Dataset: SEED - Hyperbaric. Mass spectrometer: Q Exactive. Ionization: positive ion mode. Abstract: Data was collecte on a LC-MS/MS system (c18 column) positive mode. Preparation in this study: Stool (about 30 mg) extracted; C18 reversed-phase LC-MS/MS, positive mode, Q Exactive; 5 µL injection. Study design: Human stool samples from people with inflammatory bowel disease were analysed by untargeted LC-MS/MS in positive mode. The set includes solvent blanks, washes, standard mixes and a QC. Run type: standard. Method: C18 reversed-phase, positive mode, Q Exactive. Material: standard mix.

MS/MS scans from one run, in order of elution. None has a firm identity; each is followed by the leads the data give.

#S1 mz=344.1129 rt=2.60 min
  mass=72.0495;height=5
  mass=89.0598;height=30 <C4H9O2+>
  mass=105.0339;height=7 <C7H5O+>
  mass=133.0861;height=24
  mass=232.9280;height=25
  mass=250.9390;height=14
  mass=252.0649;height=87 <C15H10NO3+ loss of C3H8O3>
  mass=270.0757;height=86 <C15H12NO4+ loss of C3H6O2>
  mass=271.0787;height=10
  mass=284.0912;height=100 <C16H14NO4+ loss of C2H4O2>
  mass=344.1129;height=29 <precursor>
-> Tentative composition C18H18NO6+.

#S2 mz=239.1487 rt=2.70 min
  mass=50.0293;height=4
  mass=59.0615;height=5
  mass=59.0662;height=4
  mass=84.9597;height=10
  mass=89.0597;height=100 <C4H9O2+ loss of C6H14O4>
  mass=90.9766;height=8
  mass=133.0857;height=34 <C6H13O3+ loss of C4H10O3>
  mass=195.1214;height=8
  mass=234.9603;height=8
  mass=239.1474;height=5 <precursor>
-> Likely pentaethylene glycol, OCCOCCOCCOCCOCCO or a close isomer (C10H22O6, [M+H]+).
Structure candidates for C10H22O6 [M+H]+, most likely first: 0.42 pentaethylene glycol, OCCOCCOCCOCCOCCO; 0.58 not listed

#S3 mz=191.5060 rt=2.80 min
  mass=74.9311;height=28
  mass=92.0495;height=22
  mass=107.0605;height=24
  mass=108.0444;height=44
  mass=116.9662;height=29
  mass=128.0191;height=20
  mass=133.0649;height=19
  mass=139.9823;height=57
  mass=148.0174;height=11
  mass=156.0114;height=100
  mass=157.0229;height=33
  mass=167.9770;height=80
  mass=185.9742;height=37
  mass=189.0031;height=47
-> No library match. No confident formula.

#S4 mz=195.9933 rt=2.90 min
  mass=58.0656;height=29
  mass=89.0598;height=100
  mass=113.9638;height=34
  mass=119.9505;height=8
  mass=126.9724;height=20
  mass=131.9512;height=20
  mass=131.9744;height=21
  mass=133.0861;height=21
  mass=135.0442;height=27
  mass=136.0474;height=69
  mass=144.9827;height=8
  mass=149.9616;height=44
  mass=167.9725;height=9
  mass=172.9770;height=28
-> Likely inorganic or metal-containing ion.

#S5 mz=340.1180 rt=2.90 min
  mass=182.0599;height=4
  mass=210.0552;height=10 <C13H8NO2+ loss of C6H10O3>
  mass=254.0447;height=9 <C14H8NO4+ loss of C5H10O>
  mass=282.0757;height=90 <C16H12NO4+ loss of C3H6O>
  mass=283.0790;height=8
  mass=312.0862;height=5 <C17H14NO5+ loss of C2H4>
  mass=340.1182;height=100 <precursor>
-> Tentative composition C19H18NO5+.

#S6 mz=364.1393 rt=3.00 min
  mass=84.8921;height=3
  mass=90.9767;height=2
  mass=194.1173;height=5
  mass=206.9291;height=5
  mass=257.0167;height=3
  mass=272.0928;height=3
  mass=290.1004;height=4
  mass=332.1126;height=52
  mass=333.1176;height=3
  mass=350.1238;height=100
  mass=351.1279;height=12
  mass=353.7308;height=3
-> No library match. Formula candidates: C18H22NO7+ (57% of fragment height). Under C18H22NO7+: assigned ions: 350.1238 C17H20NO7+, 332.1126 C17H18NO6+, 194.1173 C11H16NO2+. Neutral losses: CH4O to 332.1126.

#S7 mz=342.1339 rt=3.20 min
  mass=50.9877;height=2
  mass=105.0335;height=5 <C7H5O+>
  mass=238.0859;height=17 <C15H12NO2+ loss of C4H8O3>
  mass=282.0757;height=31 <C16H12NO4+ loss of C3H8O>
  mass=283.0782;height=5
  mass=296.0922;height=5 <C17H14NO4+ loss of C2H6O>
  mass=310.1065;height=100 <C18H16NO4+ loss of CH4O>
  mass=311.1104;height=6
  mass=317.8442;height=3
  mass=342.1343;height=14 <precursor>
-> Tentative composition C19H20NO5+.

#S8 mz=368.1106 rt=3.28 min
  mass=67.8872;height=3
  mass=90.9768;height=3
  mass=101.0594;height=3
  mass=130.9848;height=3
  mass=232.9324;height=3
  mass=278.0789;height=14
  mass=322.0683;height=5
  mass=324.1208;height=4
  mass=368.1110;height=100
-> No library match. Formula candidates: C18H19NNaO6+ (68% of fragment height). Neutral losses: CO2 to 324.1208, C2H6O to 322.0683.

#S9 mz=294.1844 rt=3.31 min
  mass=58.0657;height=36 <C3H8N+>
  mass=84.0807;height=17 <C5H10N+>
  mass=90.9767;height=54
  mass=136.8952;height=5
  mass=136.9110;height=4
  mass=158.9639;height=26
  mass=191.0851;height=7 <C15H11+ loss of C5H13NO>
  mass=216.0931;height=19 <C17H12+•>
  mass=231.1174;height=29 <C18H15+ loss of C2H9NO>
  mass=234.9310;height=5
  mass=276.1743;height=100 <C20H22N+ loss of H2O>
  mass=277.1772;height=9
  mass=294.1847;height=24 <precursor>
-> [M+H]+ of C20H23NO; best candidate, uncertain: E-10-Hydroxyamitriptyline, CN(C)CCC=C1c2ccccc2CC(O)c2ccccc21.
Structure candidates for C20H23NO [M+H]+, most likely first: 0.69 E-10-Hydroxyamitriptyline, CN(C)CCC=C1c2ccccc2CC(O)c2ccccc21; 0.05 CN(C)CCCC1(O)c2ccccc2C=Cc2ccccc21; 0.26 not listed

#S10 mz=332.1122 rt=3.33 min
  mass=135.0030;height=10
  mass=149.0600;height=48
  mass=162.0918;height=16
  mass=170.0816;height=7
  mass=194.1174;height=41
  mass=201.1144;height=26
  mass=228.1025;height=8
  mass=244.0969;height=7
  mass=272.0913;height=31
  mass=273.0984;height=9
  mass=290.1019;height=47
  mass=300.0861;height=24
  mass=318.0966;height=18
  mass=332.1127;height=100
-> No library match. Formula candidates: C17H18NO6+ (83% of fragment height). Top candidate: [M+H]+ of C17H17NO6. Under C17H18NO6+: fragment formulas: 318.0966 C16H16NO6+, 300.0861 C16H14NO5+, 290.1019 C15H16NO5+, 272.0913 C15H14NO4+, 244.0969 C14H14NO3+, 228.1025 C14H14NO2+, 170.0816 C8H12NO3+, 162.0918 C10H12NO+, 149.0600 C9H9O2+. Neutral losses: CH4O to 300.0861, C2H2O to 290.1019, C2H4O2 to 272.0913.

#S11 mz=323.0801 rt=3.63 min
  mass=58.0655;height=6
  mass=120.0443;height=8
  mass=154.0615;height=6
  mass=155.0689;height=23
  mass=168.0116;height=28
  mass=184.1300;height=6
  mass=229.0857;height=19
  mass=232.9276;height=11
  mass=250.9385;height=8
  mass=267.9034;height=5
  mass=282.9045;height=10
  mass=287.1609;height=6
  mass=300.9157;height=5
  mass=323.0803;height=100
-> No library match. Formula candidates: C13H15N4O4S+ (47% of fragment height).

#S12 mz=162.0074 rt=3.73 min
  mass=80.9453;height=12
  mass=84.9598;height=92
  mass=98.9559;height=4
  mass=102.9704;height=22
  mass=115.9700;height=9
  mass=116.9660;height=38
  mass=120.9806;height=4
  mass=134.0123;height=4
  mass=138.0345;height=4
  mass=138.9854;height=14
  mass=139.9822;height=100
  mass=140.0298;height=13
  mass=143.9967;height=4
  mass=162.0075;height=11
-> Likely inorganic or metal-containing ion.

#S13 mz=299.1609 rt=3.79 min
  mass=55.0548;height=34 <C4H7+>
  mass=57.0704;height=100 <C4H9+ from *CCCC>
  mass=83.0855;height=31 <C6H11+>
  mass=89.0597;height=24 <C4H9O2+>
  mass=98.9841;height=12 <H4O4P+>
  mass=101.0961;height=53 <C6H13O+ from *CCOCCCC>
  mass=120.0809;height=9
  mass=133.0861;height=11 <C6H13O3+ loss of C6H15O3P>
  mass=136.0752;height=11
  mass=143.0105;height=14 <C2H8O5P+ loss of C10H20O>
  mass=184.0424;height=14
  mass=199.0729;height=80 <C6H16O5P+ from *OP(=O)(O)OCCOCCCC>
  mass=283.1750;height=8
  mass=299.1600;height=27 <precursor>
-> [M+H]+ of C12H27O6P, probably Bis(2-butoxyethyl) hydrogen phosphate, CCCCOCCOP(=O)(O)OCCOCCCC.
Structure candidates for C12H27O6P [M+H]+, most likely first: 0.72 Bis(2-butoxyethyl) hydrogen phosphate, CCCCOCCOP(=O)(O)OCCOCCCC; 0.28 not listed

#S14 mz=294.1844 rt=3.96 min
  mass=58.0656;height=88 <C3H8N+>
  mass=84.0809;height=37 <C5H10N+>
  mass=90.9766;height=13
  mass=158.9640;height=5
  mass=205.1012;height=3
  mass=216.0929;height=6
  mass=231.1167;height=9 <C18H15+ loss of C2H9NO>
  mass=276.1742;height=100 <C20H22N+ loss of H2O>
  mass=277.1777;height=10
  mass=294.1852;height=4 <precursor>
-> [M+H]+ of C20H23NO; best candidate, uncertain: E-10-Hydroxyamitriptyline, CN(C)CCC=C1c2ccccc2CC(O)c2ccccc21.
Structure candidates for C20H23NO [M+H]+, most likely first: 0.70 E-10-Hydroxyamitriptyline, CN(C)CCC=C1c2ccccc2CC(O)c2ccccc21; 0.07 CN(C)CCCC1(O)c2ccccc2C=Cc2ccccc21; 0.23 not listed

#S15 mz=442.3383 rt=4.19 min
  mass=57.0339;height=5 <C3H5O+>
  mass=59.0496;height=100 <C3H7O+>
  mass=90.9768;height=22
  mass=117.0911;height=41 <C6H13O2+>
  mass=175.1324;height=5 <C9H19O3+>
  mass=220.9350;height=6
  mass=232.9274;height=5
-> [M+NH4]+ of C21H44O8; best candidate, uncertain: PPG (7), CC(O)COC(C)COC(C)COC(C)COC(C)COC(C)COC(C)CO.
Structure candidates for C21H44O8 [M+NH4]+, most likely first: 0.66 PPG (7), CC(O)COC(C)COC(C)COC(C)COC(C)COC(C)COC(C)CO; 0.06 CC(O)COCC(C)OCC(C)OCC(C)OCC(C)OCC(C)OCC(C)O; 0.28 not listed

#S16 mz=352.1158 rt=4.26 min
  mass=90.9765;height=1
  mass=324.0836;height=1 <C16H15NNaO5+ loss of C2H4>
  mass=334.1048;height=15 <C18H17NNaO4+ loss of H2O>
  mass=335.1086;height=2
  mass=352.1158;height=100 <precursor>
-> C18H19NNaO5+; most likely C18H19NO5 as [M+Na]+. No structure assigned.

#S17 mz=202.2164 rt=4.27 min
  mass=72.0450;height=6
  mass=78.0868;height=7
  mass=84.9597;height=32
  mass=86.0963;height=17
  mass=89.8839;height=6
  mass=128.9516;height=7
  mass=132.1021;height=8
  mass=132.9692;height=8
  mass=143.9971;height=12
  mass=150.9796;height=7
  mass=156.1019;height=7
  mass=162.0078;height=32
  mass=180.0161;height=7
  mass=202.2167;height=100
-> Tentative composition C12H28NO+.

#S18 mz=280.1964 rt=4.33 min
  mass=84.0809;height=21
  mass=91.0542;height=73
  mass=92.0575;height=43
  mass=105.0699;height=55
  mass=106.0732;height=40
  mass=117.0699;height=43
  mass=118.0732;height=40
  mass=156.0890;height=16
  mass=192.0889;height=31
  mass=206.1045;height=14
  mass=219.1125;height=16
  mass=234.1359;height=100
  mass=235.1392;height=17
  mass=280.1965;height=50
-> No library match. No confident formula.

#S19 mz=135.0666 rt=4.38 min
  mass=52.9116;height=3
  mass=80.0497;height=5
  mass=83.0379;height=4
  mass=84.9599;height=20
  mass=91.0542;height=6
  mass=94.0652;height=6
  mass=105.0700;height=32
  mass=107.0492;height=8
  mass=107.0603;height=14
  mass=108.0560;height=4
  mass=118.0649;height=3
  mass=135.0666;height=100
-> Tentative composition C6H7N4+.

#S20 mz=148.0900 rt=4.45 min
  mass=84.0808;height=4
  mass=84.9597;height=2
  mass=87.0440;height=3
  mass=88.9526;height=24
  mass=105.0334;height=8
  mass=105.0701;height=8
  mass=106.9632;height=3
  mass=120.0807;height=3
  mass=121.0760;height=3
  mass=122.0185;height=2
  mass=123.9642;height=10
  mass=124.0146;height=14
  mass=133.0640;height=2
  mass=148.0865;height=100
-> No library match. No confident formula.

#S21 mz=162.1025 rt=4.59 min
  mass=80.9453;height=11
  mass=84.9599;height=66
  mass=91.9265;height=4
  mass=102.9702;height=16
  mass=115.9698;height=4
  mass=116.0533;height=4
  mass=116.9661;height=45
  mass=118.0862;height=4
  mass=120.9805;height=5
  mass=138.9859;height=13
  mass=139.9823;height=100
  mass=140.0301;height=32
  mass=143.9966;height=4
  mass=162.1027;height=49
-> Likely inorganic or metal-containing ion.

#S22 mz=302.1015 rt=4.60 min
  mass=69.0659;height=2
  mass=84.9597;height=3
  mass=90.9765;height=13
  mass=157.9809;height=3
  mass=180.1015;height=4
  mass=218.0716;height=3
  mass=256.0614;height=25 <C14H10NO4+ loss of C2H6O>
  mass=274.0710;height=100 <C14H12NO5+ loss of C2H4>
  mass=275.0746;height=9
-> Tentative composition C16H16NO5+.
Structure candidates for C16H15NO5 [M+H]+, most likely first: 0.07 CCOC(=O)c1cn2c(cc1=O)-c1cc(O)c(O)cc1CC2; 0.07 CCOC(=O)c1cn2c3c(cc(OC)cc3c1=O)C(=O)CC2; 0.86 not listed

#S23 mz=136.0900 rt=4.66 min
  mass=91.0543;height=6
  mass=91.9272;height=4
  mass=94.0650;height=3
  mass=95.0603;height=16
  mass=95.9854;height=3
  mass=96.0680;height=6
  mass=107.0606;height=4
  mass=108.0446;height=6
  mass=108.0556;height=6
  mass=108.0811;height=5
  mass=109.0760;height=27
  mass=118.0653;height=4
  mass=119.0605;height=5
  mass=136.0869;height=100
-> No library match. No confident formula.

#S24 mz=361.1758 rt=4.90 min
  mass=268.0967;height=100 <C16H14NO3+ loss of C3H11NO2>
  mass=269.0999;height=11
  mass=286.1071;height=55 <C16H16NO4+ loss of C3H9NO>
  mass=287.1101;height=7
  mass=300.1227;height=13 <C17H18NO4+ loss of C2H7NO>
-> Tentative composition C19H25N2O5+.

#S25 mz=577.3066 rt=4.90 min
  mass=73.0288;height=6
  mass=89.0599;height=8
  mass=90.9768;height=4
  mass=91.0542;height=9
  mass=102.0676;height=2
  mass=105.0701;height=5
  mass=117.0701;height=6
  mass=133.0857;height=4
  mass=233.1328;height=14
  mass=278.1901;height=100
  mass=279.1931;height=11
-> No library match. No confident formula.

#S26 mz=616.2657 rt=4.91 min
  mass=58.0418;height=3
  mass=73.0288;height=6 <C3H5O2+>
  mass=80.0546;height=3
  mass=87.0442;height=5 <C4H7O2+>
  mass=89.0598;height=20
  mass=102.0675;height=5
  mass=133.0861;height=10
  mass=177.1127;height=2
  mass=268.0966;height=100 <C16H14NO3+>
  mass=269.1000;height=10
  mass=286.1071;height=53 <C16H16NO4+>
  mass=287.1099;height=5
  mass=300.1227;height=34 <C17H18NO4+>
  mass=301.1259;height=3
-> Tentative composition C34H38N3O8+. This ion alone may not settle the call.

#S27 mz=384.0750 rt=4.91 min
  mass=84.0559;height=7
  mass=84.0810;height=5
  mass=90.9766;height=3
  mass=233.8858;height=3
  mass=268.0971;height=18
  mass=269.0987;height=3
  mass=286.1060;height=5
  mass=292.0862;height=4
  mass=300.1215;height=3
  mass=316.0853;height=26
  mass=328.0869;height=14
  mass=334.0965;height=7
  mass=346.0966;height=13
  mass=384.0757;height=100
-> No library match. No confident formula.

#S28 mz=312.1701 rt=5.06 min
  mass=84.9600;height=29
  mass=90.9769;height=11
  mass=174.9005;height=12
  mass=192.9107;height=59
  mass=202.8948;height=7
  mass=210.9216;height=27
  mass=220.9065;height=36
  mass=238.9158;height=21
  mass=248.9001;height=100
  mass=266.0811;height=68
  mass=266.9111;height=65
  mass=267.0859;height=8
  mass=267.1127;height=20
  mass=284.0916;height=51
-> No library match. No confident formula. Neutral losses: C2H7N to 267.1127.

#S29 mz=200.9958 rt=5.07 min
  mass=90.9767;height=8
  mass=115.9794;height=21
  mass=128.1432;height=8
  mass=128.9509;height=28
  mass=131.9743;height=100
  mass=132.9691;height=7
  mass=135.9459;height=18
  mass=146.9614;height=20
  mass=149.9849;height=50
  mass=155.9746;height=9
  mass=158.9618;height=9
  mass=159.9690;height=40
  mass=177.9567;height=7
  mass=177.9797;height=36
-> Likely inorganic or metal-containing ion.
